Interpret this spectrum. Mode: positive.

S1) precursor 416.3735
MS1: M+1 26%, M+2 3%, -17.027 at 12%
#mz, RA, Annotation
60.082, 139, C3H10N+
73.029, 266, C3H5O2+
74.097, 208, C4H12N+
88.112, 576, C5H14N+
89.060, 260, 
102.128, 332, C6H16N+
119.086, 1000, C9H11+
120.089, 603, 
174.179, 136, 
203.885, 136, 
208.897, 139, 
239.206, 150, 
Annotation: Ion formula probably C24H50NO4+. It comes off at 3.1 min. Collision energy 40.

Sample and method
Organism: Mus musculus
Instrument: Thermo Q Exactive Plus Orbitrap
This injection: time: 2 weeks post-surgery; material: heart; treatment: transverse aortic constriction; method: positive ion mode, reversed phase C18; genotype: Fgf21 floxed control (wild type); chromatography: Reversed phase; ACQUITY UPLC CSH C18 (100 x 2.1mm,1.7um)
Project: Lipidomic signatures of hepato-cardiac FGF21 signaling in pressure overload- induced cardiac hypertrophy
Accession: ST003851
